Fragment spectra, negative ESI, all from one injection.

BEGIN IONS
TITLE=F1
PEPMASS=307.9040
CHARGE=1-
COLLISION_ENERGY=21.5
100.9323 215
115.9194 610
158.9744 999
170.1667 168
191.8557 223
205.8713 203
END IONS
Reads as inorganic or metal-containing ion. Retention time: 25.2 min.

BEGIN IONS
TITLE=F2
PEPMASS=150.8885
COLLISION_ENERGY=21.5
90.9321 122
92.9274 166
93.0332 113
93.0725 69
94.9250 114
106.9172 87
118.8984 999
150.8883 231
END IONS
Reads as inorganic or metal-containing ion. The spectrum may be mixed. Retention time: 25.3 min.

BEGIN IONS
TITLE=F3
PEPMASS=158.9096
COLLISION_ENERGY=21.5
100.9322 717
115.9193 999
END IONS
Reads as inorganic or metal-containing ion. The spectrum may be mixed. Retention time: 25.4 min.

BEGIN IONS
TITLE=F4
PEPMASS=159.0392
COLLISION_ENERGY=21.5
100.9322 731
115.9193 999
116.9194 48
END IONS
Reads as inorganic or metal-containing ion. The spectrum may be mixed. Retention time: 25.4 min.

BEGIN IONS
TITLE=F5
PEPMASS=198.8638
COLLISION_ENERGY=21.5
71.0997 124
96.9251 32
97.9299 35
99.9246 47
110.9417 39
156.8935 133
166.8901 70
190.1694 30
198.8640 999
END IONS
Reads as inorganic or metal-containing ion. Retention time: 25.4 min.

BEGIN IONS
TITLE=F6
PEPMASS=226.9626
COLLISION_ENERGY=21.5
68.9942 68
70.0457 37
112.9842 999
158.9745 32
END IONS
Reads as inorganic or metal-containing ion. The spectrum may be mixed. Retention time: 25.5 min.

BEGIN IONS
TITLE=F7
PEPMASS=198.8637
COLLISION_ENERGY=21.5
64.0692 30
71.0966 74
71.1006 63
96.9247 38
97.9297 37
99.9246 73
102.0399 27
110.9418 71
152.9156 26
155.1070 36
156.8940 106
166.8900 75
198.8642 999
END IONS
Reads as inorganic or metal-containing ion. The spectrum may be mixed. Retention time: 25.8 min.

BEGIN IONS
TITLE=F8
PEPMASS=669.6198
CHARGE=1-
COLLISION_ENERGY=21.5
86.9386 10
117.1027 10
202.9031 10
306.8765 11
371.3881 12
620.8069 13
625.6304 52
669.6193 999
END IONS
Reads as inorganic or metal-containing ion. Retention time: 26.2 min.

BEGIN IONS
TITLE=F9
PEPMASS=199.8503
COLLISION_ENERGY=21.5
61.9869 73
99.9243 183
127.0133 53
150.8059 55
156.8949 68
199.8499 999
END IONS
Reads as inorganic or metal-containing ion. Retention time: 27.0 min.

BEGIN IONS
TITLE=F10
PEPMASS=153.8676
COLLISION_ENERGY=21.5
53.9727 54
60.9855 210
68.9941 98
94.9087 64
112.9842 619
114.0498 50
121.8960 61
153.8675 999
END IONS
Reads as inorganic or metal-containing ion. Retention time: 30.5 min.

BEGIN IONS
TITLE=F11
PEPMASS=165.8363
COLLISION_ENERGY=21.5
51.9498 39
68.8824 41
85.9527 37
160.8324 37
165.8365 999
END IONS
Reads as inorganic or metal-containing ion. Retention time: 30.8 min.

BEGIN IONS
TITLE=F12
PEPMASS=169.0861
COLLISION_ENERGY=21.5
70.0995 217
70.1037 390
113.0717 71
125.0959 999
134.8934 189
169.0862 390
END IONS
Losses from the precursor: CO2 to 125.0959. Retention time: 31.6 min.

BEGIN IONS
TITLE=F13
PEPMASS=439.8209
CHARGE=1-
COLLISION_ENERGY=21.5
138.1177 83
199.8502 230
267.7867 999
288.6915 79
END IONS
Reads as inorganic or metal-containing ion. Retention time: 33.2 min.

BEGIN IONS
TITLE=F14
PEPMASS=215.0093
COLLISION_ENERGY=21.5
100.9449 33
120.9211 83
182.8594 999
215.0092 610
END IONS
Reads as inorganic or metal-containing ion. The spectrum may be mixed. Retention time: 36.1 min.

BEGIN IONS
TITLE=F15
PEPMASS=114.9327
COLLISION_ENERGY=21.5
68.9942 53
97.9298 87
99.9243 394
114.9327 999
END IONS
Reads as inorganic or metal-containing ion. A better scan would help confirm this. Retention time: 38.4 min.

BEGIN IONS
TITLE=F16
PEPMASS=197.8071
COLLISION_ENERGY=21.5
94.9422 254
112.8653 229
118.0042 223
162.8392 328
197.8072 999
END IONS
Reads as inorganic or metal-containing ion. Retention time: 39.6 min.

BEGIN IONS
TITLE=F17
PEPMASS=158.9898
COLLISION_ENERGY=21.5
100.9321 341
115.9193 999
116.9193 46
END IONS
Reads as inorganic or metal-containing ion. The spectrum may be mixed. Retention time: 40.5 min.

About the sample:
Organism or sample type: Solanum lycopersicum
Instrument: Thermo Q Exactive Plus Orbitrap
Study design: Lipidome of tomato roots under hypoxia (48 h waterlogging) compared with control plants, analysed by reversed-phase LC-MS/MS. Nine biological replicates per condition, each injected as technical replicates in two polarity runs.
Method: C30 reversed phase, negative mode
Extract: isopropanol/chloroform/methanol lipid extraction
Material: roots
Strain: Moneymaker
Treatment: hypoxia (48 h waterlogging)
Data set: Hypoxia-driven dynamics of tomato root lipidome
